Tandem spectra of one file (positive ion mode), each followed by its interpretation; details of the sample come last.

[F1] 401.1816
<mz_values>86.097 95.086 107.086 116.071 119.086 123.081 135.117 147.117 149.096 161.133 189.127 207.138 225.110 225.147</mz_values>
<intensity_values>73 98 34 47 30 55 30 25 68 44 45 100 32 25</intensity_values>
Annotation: Low-mass fragments fit 161.133 C12H17+, 147.117 C11H15+, 135.117 C10H15+, 119.086 C9H11+, 116.071 C5H10NO2+, 107.086 C8H11+, 95.086 C7H11+, 86.097 C5H12N+. Possible markers: 86.097 (leucine or isoleucine immonium). Tentative formulas, best first: C20H25N4O5+ (score 0.37, explains 100%). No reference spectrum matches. Eluted at 115 s.

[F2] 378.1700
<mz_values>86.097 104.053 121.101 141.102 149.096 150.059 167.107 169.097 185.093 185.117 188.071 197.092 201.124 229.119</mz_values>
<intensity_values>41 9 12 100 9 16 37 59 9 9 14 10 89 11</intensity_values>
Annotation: [M+H]+ of C15H27N3O6S; a weak lead is Leu-Asp-Met, CSCCC(NC(=O)C(CC(=O)O)NC(=O)C(N)CC(C)C)C(=O)O or something close to it. Class: Polypeptides. (p = 0.50). Eluted at 115 s.
Peak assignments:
  m/z 86.097 C5H12N+
  m/z 104.053 C4H10NS+
  m/z 121.101 C9H13+
  m/z 141.102 C7H13N2O+
  m/z 149.096 C10H13O+
  m/z 150.059 C5H12NO2S+
  m/z 167.107 C10H15O2+
  m/z 169.097 C8H13N2O2+
  m/z 185.093 C8H13N2O3+
  m/z 185.117 C10H17O3+
  m/z 188.071 C11H10NO2+
  m/z 197.092 C9H13N2O3+
  m/z 201.124 C9H17N2O3+
  m/z 229.119 C10H17N2O4+

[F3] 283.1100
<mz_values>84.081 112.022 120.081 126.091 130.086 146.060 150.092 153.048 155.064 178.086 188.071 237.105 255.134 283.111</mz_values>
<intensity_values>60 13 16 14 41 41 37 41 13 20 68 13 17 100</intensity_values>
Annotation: Precursor loses CH2O2 to 237.105. Low-mass fragments fit 120.081 C8H10N+, 84.081 C5H10N+. Possible markers: 120.081 (phenylalanine immonium), 84.081 (lysine or pipecolate immonium). Tentative formulas, best first: C13H19N2O3S+ (score 0.50, explains 88%). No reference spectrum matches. Eluted at 116 s.

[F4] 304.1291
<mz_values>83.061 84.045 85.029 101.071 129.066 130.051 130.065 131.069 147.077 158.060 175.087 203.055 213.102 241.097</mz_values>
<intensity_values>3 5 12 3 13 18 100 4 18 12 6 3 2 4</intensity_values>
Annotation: Likely indol-3-ylacetylglutamine, NC(=O)CCC(NC(=O)Cc1c[nH]c2ccccc12)C(=O)O (C15H17N3O4, [M+H]+). (p = 0.72). Eluted at 116 s.
Peak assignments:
  m/z 84.045 C4H6NO+
  m/z 85.029 C4H5O2+
  m/z 129.066 C5H9N2O2+
  m/z 130.051 C5H8NO3+ (piece *C(CCC(N)=O)C(=O)O)
  m/z 130.065 C9H8N+ indolylmethyl (quinolinium)
  m/z 147.077 C5H11N2O3+ (piece *NC(CCC(N)=O)C(=O)O)
  m/z 158.060 C10H8NO+ (piece *C(=O)Cc1c[nH]c2ccccc12)
  m/z 175.087 C10H11N2O+ (piece *NC(=O)Cc1c[nH]c2ccccc12)
  m/z 241.097 C14H13N2O2+ (CH5NO2 lost)
Possible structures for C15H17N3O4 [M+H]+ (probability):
  indol-3-ylacetylglutamine, NC(=O)CCC(NC(=O)Cc1c[nH]c2ccccc12)C(=O)O 0.72
  not listed 0.28

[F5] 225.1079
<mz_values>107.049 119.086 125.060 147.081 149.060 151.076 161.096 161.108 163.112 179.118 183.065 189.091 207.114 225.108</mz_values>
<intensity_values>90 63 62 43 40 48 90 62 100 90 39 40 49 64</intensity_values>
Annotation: Low-mass fragments fit 161.108 C10H13N2+. No formula scored well. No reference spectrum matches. Eluted at 116 s.

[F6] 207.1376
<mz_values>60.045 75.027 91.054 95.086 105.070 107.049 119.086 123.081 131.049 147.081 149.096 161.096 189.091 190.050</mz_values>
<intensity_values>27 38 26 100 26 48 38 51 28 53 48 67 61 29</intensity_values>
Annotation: Precursor loses C2H6O to 161.096. Low-mass fragments fit 119.086 C9H11+, 105.070 C8H9+, 95.086 C7H11+, 91.054 C7H7+. Possible markers: 91.054 (benzyl or tropylium). No formula scored well. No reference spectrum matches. Eluted at 117 s.

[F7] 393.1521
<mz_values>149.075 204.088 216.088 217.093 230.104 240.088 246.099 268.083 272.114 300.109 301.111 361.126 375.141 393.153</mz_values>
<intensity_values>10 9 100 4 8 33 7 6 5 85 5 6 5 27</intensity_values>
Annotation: [M+H]+ of C16H20N6O6; best candidate, uncertain: COC(=O)NC(C(=O)OC)C(O)Cc1c(C)nc2n(C)c3nc[nH]c3c(=O)n12. Class: Carboxylic acids and derivatives. (p = 0.67). Eluted at 117 s.
Peak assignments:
  m/z 204.088 C9H10N5O+
  m/z 216.088 C10H10N5O+
  m/z 300.109 C14H14N5O3+ (C2H7NO3 lost)
  m/z 361.126 C15H17N6O5+ (CH4O lost)
  m/z 375.141 C16H19N6O5+ (H2O lost)
  m/z 393.153 C16H21N6O6+ precursor
Possible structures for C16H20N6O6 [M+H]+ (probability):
  COC(=O)NC(C(=O)OC)C(O)Cc1c(C)nc2n(C)c3nc[nH]c3c(=O)n12 0.67
  COC(=O)NC(CC(O)c1c(C)nc2n(C)c3nc[nH]c3c(=O)n12)C(=O)OC (in silico) 0.03
  not listed 0.30

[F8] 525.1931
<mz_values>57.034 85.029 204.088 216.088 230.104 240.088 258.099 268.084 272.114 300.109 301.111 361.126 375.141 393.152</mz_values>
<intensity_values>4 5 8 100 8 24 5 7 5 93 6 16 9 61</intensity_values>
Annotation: [M+H]+ of C21H28N6O10; best candidate, uncertain: COC(=O)NC(C(=O)OC)C(O)Cc1c(C)nc2n(C)c3c(ncn3C3OC(CO)C(O)C3O)c(=O)n12. Class: Purine nucleosides. (p = 0.58). Eluted at 118 s.
Peak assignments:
  m/z 57.034 C3H5O+
  m/z 85.029 C4H5O2+
  m/z 204.088 C9H10N5O+
  m/z 216.088 C10H10N5O+
  m/z 230.104 C11H12N5O+
  m/z 258.099 C12H12N5O2+
  m/z 268.084 C13H10N5O2+
  m/z 393.152 C16H21N6O6+
Possible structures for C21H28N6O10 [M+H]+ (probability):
  COC(=O)NC(C(=O)OC)C(O)Cc1c(C)nc2n(C)c3c(ncn3C3OC(CO)C(O)C3O)c(=O)n12 0.58
  not listed 0.42

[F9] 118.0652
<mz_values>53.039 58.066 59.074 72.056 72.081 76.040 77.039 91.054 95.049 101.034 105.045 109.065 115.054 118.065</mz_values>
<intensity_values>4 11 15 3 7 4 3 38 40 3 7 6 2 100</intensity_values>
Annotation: The ion is C8H8N+. Eluted at 119 s.

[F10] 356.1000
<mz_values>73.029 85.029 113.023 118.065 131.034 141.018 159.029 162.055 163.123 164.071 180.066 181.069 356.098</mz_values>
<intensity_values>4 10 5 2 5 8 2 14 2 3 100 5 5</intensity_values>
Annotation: Likely formula C15H17NO9 ([M+H]+, ion C15H18NO9+). (p = 0.83). Eluted at 120 s.
Peak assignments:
  m/z 85.029 C4H5O2+
  m/z 113.023 C5H5O3+
  m/z 131.034 C5H7O4+
  m/z 141.018 C6H5O4+
  m/z 162.055 C9H8NO2+
  m/z 180.066 C9H10NO3+
  m/z 356.098 C15H18NO9+ precursor

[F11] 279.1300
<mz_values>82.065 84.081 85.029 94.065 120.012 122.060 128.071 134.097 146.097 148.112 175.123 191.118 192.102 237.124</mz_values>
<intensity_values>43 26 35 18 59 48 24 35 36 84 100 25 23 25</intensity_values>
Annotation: Low-mass fragments fit 148.112 C10H14N+, 134.097 C9H12N+, 94.065 C6H8N+, 85.029 C4H5O2+, 84.081 C5H10N+, 82.065 C5H8N+. Possible markers: 84.081 (lysine or pipecolate immonium). No formula scored well. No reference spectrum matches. Eluted at 120 s.

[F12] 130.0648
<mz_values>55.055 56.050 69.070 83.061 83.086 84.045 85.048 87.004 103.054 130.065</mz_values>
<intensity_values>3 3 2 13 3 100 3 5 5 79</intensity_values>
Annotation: Tentative composition C9H8N+. Another ion of the same compound would help confirm this. Much of the strong signal is not assigned to this ion. Eluted at 121 s.

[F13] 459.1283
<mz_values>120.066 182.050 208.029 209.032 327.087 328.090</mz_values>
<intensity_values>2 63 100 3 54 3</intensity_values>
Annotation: Likely CSc1nc(NC(=O)NC(C(=O)O)C(C)O)c2ncn(C3OC(CO)C(O)C3O)c2n1 (C16H22N6O8S, [M+H]+). Class: Purine nucleosides. (p = 0.74). Eluted at 121 s.
Peak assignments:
  m/z 182.050 C6H8N5S+
  m/z 208.029 C7H6N5OS+
  m/z 327.087 C11H15N6O4S+ (piece *n1cnc2c(NC(=O)NC(C(=O)O)C(C)O)nc(SC)nc21)
Possible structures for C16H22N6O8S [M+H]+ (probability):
  CSc1nc(NC(=O)NC(C(=O)O)C(C)O)c2ncn(C3OC(CO)C(O)C3O)c2n1 0.74
  not listed 0.26

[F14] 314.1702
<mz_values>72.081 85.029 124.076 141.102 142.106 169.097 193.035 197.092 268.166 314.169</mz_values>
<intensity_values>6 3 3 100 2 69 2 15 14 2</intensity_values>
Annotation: Likely formula C14H23N3O5 ([M+H]+, ion C14H24N3O5+). Class: Carboxylic acids and derivatives. (p = 0.74). Eluted at 122 s.
Peak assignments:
  m/z 72.081 C4H10N+
  m/z 141.102 C7H13N2O+
  m/z 169.097 C8H13N2O2+
  m/z 197.092 C9H13N2O3+
  m/z 268.166 C13H22N3O3+ (CH2O2 lost)
  m/z 314.169 C14H24N3O5+ precursor

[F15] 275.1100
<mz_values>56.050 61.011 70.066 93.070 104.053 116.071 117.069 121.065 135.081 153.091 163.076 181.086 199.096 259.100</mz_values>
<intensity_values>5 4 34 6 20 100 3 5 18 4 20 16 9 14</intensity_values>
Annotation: Low-mass fragments fit 116.071 C5H10NO2+, 93.070 C7H9+, 70.066 C4H8N+. Possible markers: 70.066 (proline immonium). No formula scored well. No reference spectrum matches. Eluted at 122 s.

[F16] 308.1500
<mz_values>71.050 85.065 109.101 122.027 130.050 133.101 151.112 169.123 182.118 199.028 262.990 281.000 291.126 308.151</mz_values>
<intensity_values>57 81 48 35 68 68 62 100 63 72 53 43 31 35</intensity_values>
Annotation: Tentative composition C16H22NO5+. This scan alone may not settle the call. (p = 0.72). Eluted at 122 s.
Peak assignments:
  m/z 71.050 C4H7O+
  m/z 85.065 C5H9O+
  m/z 109.101 C8H13+
  m/z 130.050 C5H8NO3+
  m/z 133.101 C10H13+
  m/z 151.112 C10H15O+
  m/z 169.123 C10H17O2+
  m/z 182.118 C10H16NO2+
  m/z 308.151 C16H22NO5+ precursor

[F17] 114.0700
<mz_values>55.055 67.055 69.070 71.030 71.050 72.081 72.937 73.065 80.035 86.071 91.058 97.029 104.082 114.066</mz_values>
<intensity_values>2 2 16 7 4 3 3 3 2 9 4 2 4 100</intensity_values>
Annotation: Low-mass fragments fit 55.055 C4H7+. No formula scored well. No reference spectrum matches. Eluted at 123 s.

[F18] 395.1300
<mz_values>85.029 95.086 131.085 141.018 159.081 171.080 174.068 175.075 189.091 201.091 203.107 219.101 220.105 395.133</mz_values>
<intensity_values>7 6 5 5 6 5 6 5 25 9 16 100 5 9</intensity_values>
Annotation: Tentative formulas, best first: C14H23N2O11+ (score 0.63, explains 97%). The first would be C14H22N2O11 as [M+H]+. If C14H23N2O11+: fragments: 219.101 C13H15O3+, 203.107 C13H15O2+, 201.091 C13H13O2+, 189.091 C12H13O2+, 175.075 C11H11O2+, 171.080 C12H11O+, 159.081 C11H11O+, 141.018 C6H5O4+, 131.085 C10H11+, 95.086 C7H11+, 85.029 C4H5O2+. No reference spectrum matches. Eluted at 124 s.

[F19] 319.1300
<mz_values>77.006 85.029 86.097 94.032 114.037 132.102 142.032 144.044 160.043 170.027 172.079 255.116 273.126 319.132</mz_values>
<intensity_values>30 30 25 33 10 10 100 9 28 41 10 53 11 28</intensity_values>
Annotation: Low-mass fragments fit 86.097 C5H12N+, 85.029 C4H5O2+. Possible markers: 86.097 (leucine or isoleucine immonium). No formula scored well. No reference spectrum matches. Eluted at 124 s.

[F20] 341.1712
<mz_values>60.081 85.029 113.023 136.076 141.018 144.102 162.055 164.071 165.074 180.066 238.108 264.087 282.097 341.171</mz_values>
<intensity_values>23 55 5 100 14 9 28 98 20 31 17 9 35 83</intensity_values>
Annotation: Tentative composition C16H25N2O6+. (p = 0.66). Eluted at 124 s.
Peak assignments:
  m/z 60.081 C3H10N+
  m/z 85.029 C4H5O2+
  m/z 113.023 C5H5O3+
  m/z 136.076 C8H10NO+
  m/z 141.018 C6H5O4+
  m/z 144.102 C7H14NO2+
  m/z 162.055 C9H8NO2+
  m/z 164.071 C9H10NO2+
  m/z 180.066 C9H10NO3+
  m/z 238.108 C12H16NO4+
  m/z 264.087 C13H14NO5+ (C3H11NO lost)
  m/z 282.097 C13H16NO6+ (C3H9N lost)
  m/z 341.171 C16H25N2O6+ precursor

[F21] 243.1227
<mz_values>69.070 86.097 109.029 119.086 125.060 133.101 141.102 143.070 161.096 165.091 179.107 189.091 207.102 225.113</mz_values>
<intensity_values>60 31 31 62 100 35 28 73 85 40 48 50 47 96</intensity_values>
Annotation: Precursor loses H2O to 225.113, 2 H2O to 207.102, 3 H2O to 189.091, CH2O2 + H2O to 179.107. Low-mass fragments fit 133.101 C10H13+, 119.086 C9H11+, 86.097 C5H12N+, 69.070 C5H9+. Possible markers: 86.097 (leucine or isoleucine immonium). No formula scored well. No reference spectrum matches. Eluted at 125 s.

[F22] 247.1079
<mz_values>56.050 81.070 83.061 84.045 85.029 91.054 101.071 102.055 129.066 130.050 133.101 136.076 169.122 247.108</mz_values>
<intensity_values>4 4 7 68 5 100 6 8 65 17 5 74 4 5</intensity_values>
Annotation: Likely Phenylacetylglutamine, NC(=O)CCC(NC(=O)Cc1ccccc1)C(=O)O (C13H16N2O4, [M+H-H2O]+). Class: Carboxylic acids and derivatives. (p = 0.87). Eluted at 126 s.
Peak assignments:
  m/z 81.070 C6H9+
  m/z 83.061 C4H7N2+
  m/z 84.045 C4H6NO+
  m/z 85.029 C4H5O2+
  m/z 91.054 C7H7+ benzyl/tropylium
  m/z 101.071 C4H9N2O+
  m/z 102.055 C4H8NO2+
  m/z 129.066 C5H9N2O2+
  m/z 130.050 C5H8NO3+ (piece *C(CCC(N)=O)C(=O)O)
  m/z 133.101 C10H13+
  m/z 136.076 C8H10NO+ (piece *NC(=O)Cc1ccccc1)
  m/z 247.108 C13H15N2O3+ precursor
Possible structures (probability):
  Phenylacetylglutamine, NC(=O)CCC(NC(=O)Cc1ccccc1)C(=O)O as [M+H-H2O]+ 0.87
  Antineoplaston A10, O=C1CCC(NC(=O)Cc2ccccc2)C(=O)N1 as [M+H]+ 0.07
  not listed 0.06

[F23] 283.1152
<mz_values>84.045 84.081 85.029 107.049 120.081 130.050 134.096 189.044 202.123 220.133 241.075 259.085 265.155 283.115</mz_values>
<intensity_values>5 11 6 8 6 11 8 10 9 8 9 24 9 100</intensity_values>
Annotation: Low-mass fragments fit 134.096 C9H12N+, 130.050 C5H8NO3+, 120.081 C8H10N+, 85.029 C4H5O2+, 84.081 C5H10N+, 84.045 C4H6NO+. Possible markers: 120.081 (phenylalanine immonium), 84.081 (lysine or pipecolate immonium), 84.045 (glutamate or glutamine fragment). No formula scored well. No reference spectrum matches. Eluted at 127 s.

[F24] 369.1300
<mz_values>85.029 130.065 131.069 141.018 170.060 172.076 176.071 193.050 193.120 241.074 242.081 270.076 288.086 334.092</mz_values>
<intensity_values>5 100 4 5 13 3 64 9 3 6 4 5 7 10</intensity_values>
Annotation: Likely formula C16H17NO8 ([M+NH4]+, ion C16H21N2O8+). (p = 0.84). Eluted at 127 s.
Peak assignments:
  m/z 85.029 C4H5O2+
  m/z 130.065 C9H8N+
  m/z 141.018 C6H5O4+
  m/z 170.060 C11H8NO+
  m/z 176.071 C10H10NO2+
  m/z 193.050 C10H9O4+
  m/z 270.076 C15H12NO4+ (CH9NO4 lost)
  m/z 288.086 C15H14NO5+ (CH7NO3 lost)
  m/z 334.092 C16H16NO7+ (H2O + NH3 lost)
Possible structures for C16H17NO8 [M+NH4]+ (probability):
  O=C(O)Cc1cn(C2OC(C(=O)O)C(O)C(O)C2O)c2ccccc12 (in silico) 0.11
  not listed 0.89

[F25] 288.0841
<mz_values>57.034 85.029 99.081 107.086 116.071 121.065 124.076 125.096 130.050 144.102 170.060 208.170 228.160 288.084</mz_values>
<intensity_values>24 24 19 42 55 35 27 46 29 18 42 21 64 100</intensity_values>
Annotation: Low-mass fragments fit 130.050 C5H8NO3+, 116.071 C5H10NO2+, 107.086 C8H11+, 85.029 C4H5O2+, 57.034 C3H5O+. No formula scored well. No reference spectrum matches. Eluted at 128 s.

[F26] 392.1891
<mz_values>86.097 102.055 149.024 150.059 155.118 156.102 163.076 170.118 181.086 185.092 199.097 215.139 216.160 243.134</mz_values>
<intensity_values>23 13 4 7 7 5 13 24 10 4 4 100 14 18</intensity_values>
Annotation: Tentative composition C17H30NO9+. This scan alone may not settle the call. Much of the strong signal is not assigned to this ion. Eluted at 128 s.

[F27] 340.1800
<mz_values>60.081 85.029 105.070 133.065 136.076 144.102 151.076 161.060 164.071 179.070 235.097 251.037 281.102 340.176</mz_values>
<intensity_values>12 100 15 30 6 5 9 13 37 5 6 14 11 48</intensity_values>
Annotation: Low-mass fragments fit 105.070 C8H9+, 85.029 C4H5O2+, 60.081 C3H10N+. Possible markers: 85.029 (the acylcarnitine marker). No formula scored well. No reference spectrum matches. Eluted at 129 s.

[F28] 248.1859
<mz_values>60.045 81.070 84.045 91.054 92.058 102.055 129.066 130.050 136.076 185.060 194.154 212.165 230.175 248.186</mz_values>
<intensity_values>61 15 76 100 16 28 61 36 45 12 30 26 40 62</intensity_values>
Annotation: A weak lead: SPB 12:1;O4, C12H25NO4, [M+H]+. (p = 0.56). Eluted at 129 s.
Peak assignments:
  m/z 60.045 C2H6NO+
  m/z 81.070 C6H9+
  m/z 84.045 C4H6NO+
  m/z 91.054 C7H7+
  m/z 102.055 C4H8NO2+
  m/z 130.050 C5H8NO3+
  m/z 136.076 C8H10NO+
  m/z 194.154 C12H20NO+ (3 H2O lost)
  m/z 212.165 C12H22NO2+ (2 H2O lost)
  m/z 230.175 C12H24NO3+ (H2O lost)
  m/z 248.186 C12H26NO4+ precursor

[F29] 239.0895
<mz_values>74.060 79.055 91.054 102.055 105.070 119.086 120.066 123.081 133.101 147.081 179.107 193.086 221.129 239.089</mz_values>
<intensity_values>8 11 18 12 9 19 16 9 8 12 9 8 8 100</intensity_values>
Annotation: Low-mass fragments fit 120.066 C4H10NO3+, 102.055 C4H8NO2+, 79.055 C6H7+, 74.060 C3H8NO+. No formula scored well. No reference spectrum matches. Eluted at 129 s.

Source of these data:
Organism: Homo sapiens
Mass spectrometer: Q Exactive
Sample: material: urine; method: C18 positive ESI, Q Exactive; extract: methanol; clinical group: healthy
Project: Amerindians UrbanizationGradient
